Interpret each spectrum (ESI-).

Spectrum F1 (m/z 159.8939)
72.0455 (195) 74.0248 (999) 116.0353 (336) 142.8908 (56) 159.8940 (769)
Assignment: No annotation. The spectrum may be mixed. RT 251 s. Energy setting: 40.

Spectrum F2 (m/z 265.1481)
79.9572 (35) 96.9602 (985) [HO4S- (C12H24 lost)] 100.9333 (53) 115.9207 (42) 116.9282 (82)
164.8953 (62) 265.1477 (999) [C12H25O4S- precursor]
Assignment: [M-H]- of C12H26O4S; probably Dodecyl sulfate, CCCCCCCCCCCCOS(=O)(=O)O or a near isomer. Likely class: Organic sulfuric acids and derivatives. Confidence 0.83. RT 256 s. Energy setting: 40.
Chance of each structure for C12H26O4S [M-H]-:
  Dodecyl sulfate, CCCCCCCCCCCCOS(=O)(=O)O 0.45
  none of these 0.55

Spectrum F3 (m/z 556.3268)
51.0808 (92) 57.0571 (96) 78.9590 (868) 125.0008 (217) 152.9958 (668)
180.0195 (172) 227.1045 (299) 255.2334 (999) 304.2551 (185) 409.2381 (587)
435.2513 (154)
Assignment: Unassigned. RT 257 s. Energy setting: 40.

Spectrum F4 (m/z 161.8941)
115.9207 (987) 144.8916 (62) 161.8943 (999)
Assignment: Reads as inorganic or metal-containing ion. Confidence 0.80. RT 258 s. Energy setting: 40.

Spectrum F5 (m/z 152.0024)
69.8899 (19) 79.9574 (344) 80.9651 (74) [HO3S- (C3H5NO lost)] 88.0405 (29) [C3H6NO2- (O2S lost)] 106.9808 (280) [C2H3O3S- (CH3NO lost)]
122.0374 (352) 135.0327 (27) 137.0201 (55) 152.0024 (999) [C3H6NO4S- precursor]
Assignment: Likely formula C3H7NO4S ([M-H]-, ion C3H6NO4S-). Likely class: Organic sulfonic acids and derivatives. Confidence 0.99. The spectrum may be mixed. RT 260 s. Energy setting: 40.
Chance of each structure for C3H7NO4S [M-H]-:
  2-formamidoethanesulfonic acid, O=CNCCS(=O)(=O)O (in silico) 0.16
  none of these 0.84

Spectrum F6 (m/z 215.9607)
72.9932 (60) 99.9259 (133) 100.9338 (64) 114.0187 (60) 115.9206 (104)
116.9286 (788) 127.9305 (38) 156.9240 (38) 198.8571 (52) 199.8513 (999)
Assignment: Reads as inorganic or metal-containing ion. Confidence 0.65. RT 260 s. Energy setting: 40.

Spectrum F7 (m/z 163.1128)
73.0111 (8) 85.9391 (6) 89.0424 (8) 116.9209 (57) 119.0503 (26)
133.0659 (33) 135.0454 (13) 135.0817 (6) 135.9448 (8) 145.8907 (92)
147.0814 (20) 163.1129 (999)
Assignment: Likely formula C11H16O ([M-H]-, ion C11H15O-). The spectrum may be mixed. RT 262 s. Energy setting: 40.

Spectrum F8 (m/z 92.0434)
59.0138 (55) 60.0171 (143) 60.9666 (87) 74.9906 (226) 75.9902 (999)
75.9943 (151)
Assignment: Best ion formula, uncertain: C3H7O3-. What was isolated is the M+1 isotope of that ion. The spectrum may be mixed. RT 263 s. Energy setting: 40.

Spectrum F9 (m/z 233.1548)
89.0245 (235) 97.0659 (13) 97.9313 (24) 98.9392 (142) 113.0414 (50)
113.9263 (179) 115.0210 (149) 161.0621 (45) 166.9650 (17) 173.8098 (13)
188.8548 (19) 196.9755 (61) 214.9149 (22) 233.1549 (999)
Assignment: Best ion formula, uncertain: C15H21O2-. The spectrum may be mixed. RT 264 s. Energy setting: 40.

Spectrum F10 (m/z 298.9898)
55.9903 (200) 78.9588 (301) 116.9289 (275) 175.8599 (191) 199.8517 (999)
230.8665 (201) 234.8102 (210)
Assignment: Reads as inorganic or metal-containing ion. Confidence 0.65. RT 265 s. Energy setting: 40.

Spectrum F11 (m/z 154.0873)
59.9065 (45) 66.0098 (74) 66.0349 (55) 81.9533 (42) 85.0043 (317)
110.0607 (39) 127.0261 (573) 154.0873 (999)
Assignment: Unassigned. RT 266 s. Energy setting: 40.

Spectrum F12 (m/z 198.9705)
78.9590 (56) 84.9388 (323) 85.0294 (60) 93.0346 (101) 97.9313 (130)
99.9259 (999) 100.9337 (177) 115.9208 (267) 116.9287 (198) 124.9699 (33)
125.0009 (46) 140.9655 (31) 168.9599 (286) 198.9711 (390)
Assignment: Reads as inorganic or metal-containing ion. Confidence 0.80. The spectrum may be mixed. RT 269 s. Energy setting: 40.

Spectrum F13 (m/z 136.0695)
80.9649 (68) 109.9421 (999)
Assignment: Best ion formula, uncertain: C5H11O4-. What was isolated is the M+1 isotope of that ion. The spectrum may be mixed. RT 270 s. Energy setting: 40.

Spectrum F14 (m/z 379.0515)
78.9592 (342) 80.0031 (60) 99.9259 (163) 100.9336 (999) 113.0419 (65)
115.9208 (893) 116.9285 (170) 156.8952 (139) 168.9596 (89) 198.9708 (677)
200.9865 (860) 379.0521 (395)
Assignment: Reads as inorganic or metal-containing ion. Confidence 0.80. RT 271 s. Energy setting: 40.

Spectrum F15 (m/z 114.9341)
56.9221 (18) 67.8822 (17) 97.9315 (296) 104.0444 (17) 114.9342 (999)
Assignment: Reads as inorganic or metal-containing ion. Confidence 0.65. The spectrum may be mixed. RT 275 s. Energy setting: 40.

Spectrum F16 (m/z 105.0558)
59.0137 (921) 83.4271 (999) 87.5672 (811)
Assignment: Ion formula C4H9O3-; adduct and structure open. This ion alone may not settle the call. Much of the strong signal is not assigned to this ion. RT 275 s. Energy setting: 40.

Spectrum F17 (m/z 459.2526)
78.9589 (301) [O3P-] 122.9852 (59) [C2H4O4P-] 152.9960 (340) [C3H6O5P-] 159.9367 (33) 179.0120 (78) [C5H8O5P-]
206.9125 (40) 279.2332 (999) [C18H31O2- (C5H9O5P lost)] 348.7853 (37) 358.0699 (35) 459.2509 (313) [C23H40O7P- precursor]
Assignment: Best ion formula, uncertain: C23H40O7P-. Confidence 0.50. RT 276 s. Energy setting: 40.

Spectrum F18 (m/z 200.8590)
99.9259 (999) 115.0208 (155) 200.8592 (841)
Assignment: Reads as inorganic or metal-containing ion. Confidence 0.65. RT 278 s. Energy setting: 40.

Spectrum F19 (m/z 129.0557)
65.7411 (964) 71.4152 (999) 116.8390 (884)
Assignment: Best ion formula, uncertain: C6H9O3-. This ion alone may not settle the call. The spectrum may be mixed. RT 280 s. Energy setting: 40.

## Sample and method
Instrument: Thermo Q Exactive HF-X Orbitrap
Run type: pooled QC
Method: negative ion data-dependent MS/MS
Sample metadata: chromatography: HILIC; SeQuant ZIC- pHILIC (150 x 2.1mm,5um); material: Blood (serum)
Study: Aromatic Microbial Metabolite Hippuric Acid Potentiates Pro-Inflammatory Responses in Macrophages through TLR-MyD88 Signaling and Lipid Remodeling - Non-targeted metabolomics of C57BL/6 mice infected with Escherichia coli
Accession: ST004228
